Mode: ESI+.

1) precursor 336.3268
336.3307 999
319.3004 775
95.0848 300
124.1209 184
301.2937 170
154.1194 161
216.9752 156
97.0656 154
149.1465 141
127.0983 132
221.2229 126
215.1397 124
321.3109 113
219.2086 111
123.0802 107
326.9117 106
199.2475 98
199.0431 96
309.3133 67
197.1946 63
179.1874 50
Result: Mass differences fit NH3 to 319.3004. Ranked ion formulas (unconfirmed): C22H42NO+ (37% of fragment height). The first would be C22H41NO as [M+H]+. Assuming C22H42NO+: fragment formulas: 319.3004 C22H39O+, 309.3133 C21H41O+, 123.0802 C8H11O+, 97.0656 C6H9O+, 95.0848 C7H11+. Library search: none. Retention 477 s.

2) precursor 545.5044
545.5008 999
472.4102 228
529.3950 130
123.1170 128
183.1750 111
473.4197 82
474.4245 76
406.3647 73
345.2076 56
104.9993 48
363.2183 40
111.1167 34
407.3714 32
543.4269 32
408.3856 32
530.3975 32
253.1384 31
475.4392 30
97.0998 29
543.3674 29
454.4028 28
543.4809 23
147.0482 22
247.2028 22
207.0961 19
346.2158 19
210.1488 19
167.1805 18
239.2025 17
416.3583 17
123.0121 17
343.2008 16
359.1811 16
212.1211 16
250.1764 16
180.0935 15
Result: Fragments with one fitting formula: 167.1805 C12H23+, 123.1170 C9H15+, 111.1167 C8H15+. No formula scored well. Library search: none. Retention 480 s.

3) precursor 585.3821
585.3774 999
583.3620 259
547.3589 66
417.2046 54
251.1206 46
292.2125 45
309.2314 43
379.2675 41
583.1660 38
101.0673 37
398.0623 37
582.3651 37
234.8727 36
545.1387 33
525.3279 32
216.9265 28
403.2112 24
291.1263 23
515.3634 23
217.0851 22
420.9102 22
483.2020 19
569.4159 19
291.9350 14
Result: Best ion formula, uncertain: C30H58NaO7S+. Another ion of the same compound would help confirm this. Retention 480 s.

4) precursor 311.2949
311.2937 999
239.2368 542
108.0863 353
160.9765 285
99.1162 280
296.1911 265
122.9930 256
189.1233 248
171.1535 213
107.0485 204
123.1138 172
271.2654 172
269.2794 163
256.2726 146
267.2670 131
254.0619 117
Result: Best ion formula, uncertain: C20H39O2+. Retention 481 s.

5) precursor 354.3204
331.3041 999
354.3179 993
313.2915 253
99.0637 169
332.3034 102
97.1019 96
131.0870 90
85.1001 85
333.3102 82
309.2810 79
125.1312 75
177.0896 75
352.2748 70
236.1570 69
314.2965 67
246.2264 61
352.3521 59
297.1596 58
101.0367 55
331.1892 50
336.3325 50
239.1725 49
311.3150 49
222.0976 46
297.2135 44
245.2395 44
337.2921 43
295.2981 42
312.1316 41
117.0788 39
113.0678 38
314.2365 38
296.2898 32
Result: Fragments with one fitting formula: 97.1019 C7H13+, 85.1001 C6H13+. No formula scored well. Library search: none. Retention 481 s.

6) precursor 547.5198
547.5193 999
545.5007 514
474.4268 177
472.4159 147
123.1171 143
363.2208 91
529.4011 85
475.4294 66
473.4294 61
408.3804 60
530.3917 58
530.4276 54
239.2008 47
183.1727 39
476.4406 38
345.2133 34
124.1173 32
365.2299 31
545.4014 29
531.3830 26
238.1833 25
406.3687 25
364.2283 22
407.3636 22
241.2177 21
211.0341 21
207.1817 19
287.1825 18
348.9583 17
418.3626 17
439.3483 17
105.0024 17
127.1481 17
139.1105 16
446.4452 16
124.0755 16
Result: Best ion formula, uncertain: C35H67N2O2+. This scan alone may not settle the call. Retention 482 s.

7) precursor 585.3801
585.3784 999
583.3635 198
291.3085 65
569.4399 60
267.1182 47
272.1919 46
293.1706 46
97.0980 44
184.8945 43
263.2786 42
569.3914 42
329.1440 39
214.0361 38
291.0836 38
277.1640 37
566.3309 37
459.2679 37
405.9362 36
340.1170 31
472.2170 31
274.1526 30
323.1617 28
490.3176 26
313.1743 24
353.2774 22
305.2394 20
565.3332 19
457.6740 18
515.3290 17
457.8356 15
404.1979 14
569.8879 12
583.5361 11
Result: Best ion formula, uncertain: C30H58NaO7S+. Another ion of the same compound would help confirm this. Retention 483 s.

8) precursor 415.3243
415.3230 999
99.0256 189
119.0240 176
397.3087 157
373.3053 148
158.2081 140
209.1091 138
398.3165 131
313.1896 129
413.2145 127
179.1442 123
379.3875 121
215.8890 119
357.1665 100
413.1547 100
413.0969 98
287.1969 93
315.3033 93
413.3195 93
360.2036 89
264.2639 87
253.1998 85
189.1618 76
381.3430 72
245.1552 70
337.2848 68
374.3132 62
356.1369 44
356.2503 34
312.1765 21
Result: Best ion formula, uncertain: C27H43O3+. This scan alone may not settle the call. Retention 483 s.

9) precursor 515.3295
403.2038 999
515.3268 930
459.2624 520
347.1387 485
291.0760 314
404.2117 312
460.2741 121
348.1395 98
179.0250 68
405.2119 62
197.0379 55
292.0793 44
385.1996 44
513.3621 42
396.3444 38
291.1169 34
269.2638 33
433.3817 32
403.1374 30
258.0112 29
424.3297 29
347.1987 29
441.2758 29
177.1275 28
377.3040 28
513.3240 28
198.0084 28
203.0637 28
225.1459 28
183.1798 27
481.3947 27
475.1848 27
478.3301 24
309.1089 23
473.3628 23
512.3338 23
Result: Likely formula C31H47O4P ([M+H]+, ion C31H48O4P+). Retention 484 s.
Peak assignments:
m/z 515.3268 precursor
m/z 460.2741 C27H41O4P+•
m/z 459.2624 C27H40O4P+ (loss of C4H8)
m/z 404.2117 C23H33O4P+•
m/z 403.2038 C23H32O4P+
m/z 347.1387 C19H24O4P+
m/z 291.0760 C15H16O4P+
Structure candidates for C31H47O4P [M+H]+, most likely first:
CC(=O)CP(=O)(Oc1ccc(C(C)(C)C)cc1C(C)(C)C)Oc1ccc(C(C)(C)C)cc1C(C)(C)C (in silico) 0.06
CC(C)(C)c1cc2c(c(C(C)(C)C)c1)OP(=O)(O)Oc1c(cc(C(C)(C)C)cc1C(C)(C)C)CCC2 0.06
not listed 0.88

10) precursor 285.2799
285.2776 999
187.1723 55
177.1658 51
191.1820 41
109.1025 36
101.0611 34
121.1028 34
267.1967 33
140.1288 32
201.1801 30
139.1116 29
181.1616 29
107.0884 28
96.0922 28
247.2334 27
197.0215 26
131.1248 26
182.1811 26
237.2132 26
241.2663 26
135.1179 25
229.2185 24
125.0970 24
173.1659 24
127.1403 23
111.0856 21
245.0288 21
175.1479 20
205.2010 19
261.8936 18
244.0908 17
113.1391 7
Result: The ion is C18H37O2+. This scan alone may not settle the call. Retention 484 s.

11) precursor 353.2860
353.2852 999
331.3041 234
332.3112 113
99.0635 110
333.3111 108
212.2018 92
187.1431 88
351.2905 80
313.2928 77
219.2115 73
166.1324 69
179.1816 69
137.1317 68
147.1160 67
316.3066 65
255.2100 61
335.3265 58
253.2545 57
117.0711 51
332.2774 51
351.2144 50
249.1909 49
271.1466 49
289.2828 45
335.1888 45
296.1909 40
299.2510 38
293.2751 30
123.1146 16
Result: Fragments with one fitting formula: 147.1160 C11H15+, 137.1317 C10H17+. No formula scored well. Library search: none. Retention 486 s.

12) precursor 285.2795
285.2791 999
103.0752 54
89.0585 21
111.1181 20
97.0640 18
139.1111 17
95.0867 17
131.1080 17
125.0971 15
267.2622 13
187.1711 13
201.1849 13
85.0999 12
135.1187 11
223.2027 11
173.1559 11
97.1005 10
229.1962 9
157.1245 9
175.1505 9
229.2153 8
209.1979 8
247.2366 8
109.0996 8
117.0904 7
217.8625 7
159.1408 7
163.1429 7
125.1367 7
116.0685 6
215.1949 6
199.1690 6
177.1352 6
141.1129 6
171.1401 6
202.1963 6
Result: The ion is C18H37O2+. This scan alone may not settle the call. Retention 486 s.

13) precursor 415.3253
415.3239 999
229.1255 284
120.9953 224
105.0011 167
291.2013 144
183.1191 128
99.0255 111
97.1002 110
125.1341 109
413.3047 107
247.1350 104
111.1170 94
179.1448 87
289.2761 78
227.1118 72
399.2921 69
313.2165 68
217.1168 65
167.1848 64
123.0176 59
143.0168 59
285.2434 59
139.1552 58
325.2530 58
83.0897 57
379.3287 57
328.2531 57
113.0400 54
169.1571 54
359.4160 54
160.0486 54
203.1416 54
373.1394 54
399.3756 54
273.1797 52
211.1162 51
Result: Fragments with one fitting formula: 111.1170 C8H15+, 97.1002 C7H13+. Ranked ion formulas (unconfirmed): C24H47O3S+ (55% of fragment height). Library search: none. Retention 487 s.

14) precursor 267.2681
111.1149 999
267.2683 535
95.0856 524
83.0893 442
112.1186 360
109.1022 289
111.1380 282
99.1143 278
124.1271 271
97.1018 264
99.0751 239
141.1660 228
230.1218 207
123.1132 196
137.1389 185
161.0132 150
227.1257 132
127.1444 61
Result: Likely formula C18H34O ([M+H]+, ion C18H35O+). Much of the strong signal is not assigned to this ion. Retention 488 s.

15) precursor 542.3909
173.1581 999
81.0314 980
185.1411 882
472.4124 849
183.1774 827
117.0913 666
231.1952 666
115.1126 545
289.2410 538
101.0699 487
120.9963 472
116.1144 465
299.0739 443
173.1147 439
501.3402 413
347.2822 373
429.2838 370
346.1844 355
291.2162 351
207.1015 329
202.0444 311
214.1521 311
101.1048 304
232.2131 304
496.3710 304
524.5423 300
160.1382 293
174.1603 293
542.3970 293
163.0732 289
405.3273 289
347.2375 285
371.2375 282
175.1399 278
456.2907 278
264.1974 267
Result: Fragments with one fitting formula: 115.1126 C7H15O+, 101.0699 C4H9N2O+. No formula scored well. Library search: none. Retention 489 s.

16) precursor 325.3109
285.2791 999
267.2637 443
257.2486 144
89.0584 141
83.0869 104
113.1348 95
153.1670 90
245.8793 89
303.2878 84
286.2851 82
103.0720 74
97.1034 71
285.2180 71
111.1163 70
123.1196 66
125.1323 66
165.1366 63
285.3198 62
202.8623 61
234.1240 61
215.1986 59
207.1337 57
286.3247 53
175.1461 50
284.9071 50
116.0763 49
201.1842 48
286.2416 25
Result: Likely formula C21H40O2 ([M+H]+, ion C21H41O2+). Retention 489 s.
Peak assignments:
m/z 285.2791 C18H37O2+ (loss of C3H4)
m/z 257.2486 C16H33O2+ (loss of C5H8)
m/z 201.1842 C12H25O2+
m/z 125.1323 C9H17+
m/z 111.1163 C8H15+
Structure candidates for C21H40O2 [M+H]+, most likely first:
Allyl stearate, C=CCOC(=O)CCCCCCCCCCCCCCCCC 0.20
[(E,7R,11R)-3,7,11,15-tetramethylhexadec-2-enyl] formate, CC(=CCOC=O)CCCC(C)CCCC(C)CCCC(C)C 0.05
cyclopropyl octadecanoate, CCCCCCCCCCCCCCCCCC(=O)OC1CC1 0.04
not listed 0.71

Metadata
Species: Homo sapiens
MS platform: maXis
Dentition stage: Mixed
Clinical group: healthy, caries free
Method: C18 reverse phase, ESI positive, maXis
Material: saliva
Extract: methanol-water (4:1)
Data set: Children Saliva
